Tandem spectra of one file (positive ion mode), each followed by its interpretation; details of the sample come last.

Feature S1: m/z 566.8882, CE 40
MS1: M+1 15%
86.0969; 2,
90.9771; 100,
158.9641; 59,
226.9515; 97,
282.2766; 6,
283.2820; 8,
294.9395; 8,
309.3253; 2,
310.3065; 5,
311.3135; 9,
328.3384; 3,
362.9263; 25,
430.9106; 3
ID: Reads as inorganic or metal-containing ion. Estimated probability 0.80. It comes off at 648 s.

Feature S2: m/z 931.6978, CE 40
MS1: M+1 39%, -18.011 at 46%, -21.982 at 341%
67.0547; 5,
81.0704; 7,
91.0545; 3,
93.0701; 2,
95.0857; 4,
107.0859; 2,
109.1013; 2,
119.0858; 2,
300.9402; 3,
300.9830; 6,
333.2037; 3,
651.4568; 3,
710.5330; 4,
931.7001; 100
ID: Tentative composition C57H96NaO8+. It comes off at 648 s.

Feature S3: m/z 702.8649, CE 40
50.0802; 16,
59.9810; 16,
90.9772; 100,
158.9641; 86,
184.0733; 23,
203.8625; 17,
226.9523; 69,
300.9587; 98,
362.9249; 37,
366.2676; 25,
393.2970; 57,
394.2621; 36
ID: Probably not a sample metabolite as such: salt cluster ion, C10O10F15Na6+. This scan alone may not settle the call. Estimated probability 0.72. The spectrum may be mixed. It comes off at 648 s.

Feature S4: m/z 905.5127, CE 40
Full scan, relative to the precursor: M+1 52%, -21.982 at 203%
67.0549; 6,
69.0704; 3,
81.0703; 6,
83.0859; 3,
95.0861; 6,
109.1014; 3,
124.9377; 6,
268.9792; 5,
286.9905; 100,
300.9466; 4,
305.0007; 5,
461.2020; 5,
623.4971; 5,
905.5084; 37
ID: Small ions: 95.0861 C7H11+, 81.0703 C6H9+, 67.0549 C5H7+. No confident formula. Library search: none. It comes off at 648 s.

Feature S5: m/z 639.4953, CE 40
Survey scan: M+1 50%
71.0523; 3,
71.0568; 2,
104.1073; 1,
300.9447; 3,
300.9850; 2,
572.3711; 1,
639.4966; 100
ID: Tentative composition C39H68NaO5+. Another ion of the same compound would help confirm this. It comes off at 648 s.

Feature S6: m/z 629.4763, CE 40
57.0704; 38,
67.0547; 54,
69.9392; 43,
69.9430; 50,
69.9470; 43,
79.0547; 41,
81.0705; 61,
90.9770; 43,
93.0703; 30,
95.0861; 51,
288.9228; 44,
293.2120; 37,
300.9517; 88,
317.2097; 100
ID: Tentative composition C37H66NaO6+. The spectrum may be mixed. It comes off at 649 s.

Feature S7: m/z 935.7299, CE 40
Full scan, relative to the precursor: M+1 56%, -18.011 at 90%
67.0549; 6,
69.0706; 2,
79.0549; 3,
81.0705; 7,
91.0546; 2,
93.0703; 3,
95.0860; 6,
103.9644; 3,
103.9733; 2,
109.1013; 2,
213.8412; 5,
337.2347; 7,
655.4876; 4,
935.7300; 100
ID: Small ions: 95.0860 C7H11+, 93.0703 C7H9+, 81.0705 C6H9+, 79.0549 C6H7+, 67.0549 C5H7+. No confident formula. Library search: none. It comes off at 649 s.

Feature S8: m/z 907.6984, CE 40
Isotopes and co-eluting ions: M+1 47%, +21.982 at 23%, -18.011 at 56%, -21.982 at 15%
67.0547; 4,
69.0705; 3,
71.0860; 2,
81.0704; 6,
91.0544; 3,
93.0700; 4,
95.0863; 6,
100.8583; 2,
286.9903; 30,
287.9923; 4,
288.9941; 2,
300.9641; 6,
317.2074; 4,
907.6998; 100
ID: Small ions: 95.0863 C7H11+, 93.0700 C7H9+, 91.0544 C7H7+, 81.0704 C6H9+, 67.0547 C5H7+. No confident formula. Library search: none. It comes off at 649 s.

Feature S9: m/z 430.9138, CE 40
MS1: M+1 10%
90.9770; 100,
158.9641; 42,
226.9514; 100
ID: Reads as inorganic or metal-containing ion. Estimated probability 0.80. It comes off at 650 s.

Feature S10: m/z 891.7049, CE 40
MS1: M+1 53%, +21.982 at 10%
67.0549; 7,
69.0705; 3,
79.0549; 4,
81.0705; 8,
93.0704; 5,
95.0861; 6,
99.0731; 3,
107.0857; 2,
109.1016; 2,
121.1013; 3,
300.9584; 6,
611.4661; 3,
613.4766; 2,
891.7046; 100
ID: Ion C55H96NaO7+, likely [M+Na]+ of C55H96O7; structure open. Likely class: Glycerolipids. Estimated probability 0.77. It comes off at 650 s.

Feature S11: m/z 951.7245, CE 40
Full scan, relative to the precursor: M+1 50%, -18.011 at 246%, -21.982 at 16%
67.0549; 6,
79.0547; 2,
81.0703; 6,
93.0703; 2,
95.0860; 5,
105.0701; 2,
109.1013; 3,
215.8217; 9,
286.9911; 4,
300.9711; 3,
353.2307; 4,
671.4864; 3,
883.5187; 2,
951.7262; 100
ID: Tentative composition C57H100NaO9+. Estimated probability 0.87. It comes off at 650 s.

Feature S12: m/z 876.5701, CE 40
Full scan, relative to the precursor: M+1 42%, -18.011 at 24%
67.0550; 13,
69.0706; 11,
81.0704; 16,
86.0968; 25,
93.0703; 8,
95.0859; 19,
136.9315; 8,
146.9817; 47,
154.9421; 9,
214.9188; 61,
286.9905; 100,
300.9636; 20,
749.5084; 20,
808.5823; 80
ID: Small ions: 95.0859 C7H11+, 86.0968 C5H12N+, 81.0704 C6H9+, 69.0706 C5H9+, 67.0550 C5H7+. No confident formula. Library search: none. It comes off at 650 s.

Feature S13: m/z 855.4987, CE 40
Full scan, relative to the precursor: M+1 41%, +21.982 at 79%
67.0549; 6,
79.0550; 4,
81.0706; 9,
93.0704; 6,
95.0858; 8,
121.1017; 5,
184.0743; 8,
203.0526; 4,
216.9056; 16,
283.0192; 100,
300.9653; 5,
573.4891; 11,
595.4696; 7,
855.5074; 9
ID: Small ions: 95.0858 C7H11+, 93.0704 C7H9+, 81.0706 C6H9+, 67.0549 C5H7+. No confident formula. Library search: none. It comes off at 650 s.

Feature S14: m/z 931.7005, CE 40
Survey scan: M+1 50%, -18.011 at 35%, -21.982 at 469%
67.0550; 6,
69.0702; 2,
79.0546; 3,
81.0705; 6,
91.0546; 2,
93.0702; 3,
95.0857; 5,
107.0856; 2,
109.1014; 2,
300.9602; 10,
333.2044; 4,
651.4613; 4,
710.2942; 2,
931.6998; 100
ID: Tentative composition C57H96NaO8+. Estimated probability 0.68. It comes off at 650 s.

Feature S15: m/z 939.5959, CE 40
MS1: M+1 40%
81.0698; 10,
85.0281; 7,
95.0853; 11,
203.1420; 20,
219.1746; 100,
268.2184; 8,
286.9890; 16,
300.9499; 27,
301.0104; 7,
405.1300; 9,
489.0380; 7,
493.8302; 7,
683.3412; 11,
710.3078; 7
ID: Small ions: 95.0853 C7H11+, 85.0281 C4H5O2+, 81.0698 C6H9+. No confident formula. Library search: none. It comes off at 651 s.

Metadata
Sample origin: Triticum aestivum
Acquired on: Thermo Q Exactive HF-X Orbitrap
Sample: strain: Zhoumai 22; material: grain; extract: 80% methanol; method: positive polarity, C18; chromatography: Reversed phase; Thermo Hypersil GOLD C18 (100 x 2.1mm, 1.9um); cultivar: ZM22
Project: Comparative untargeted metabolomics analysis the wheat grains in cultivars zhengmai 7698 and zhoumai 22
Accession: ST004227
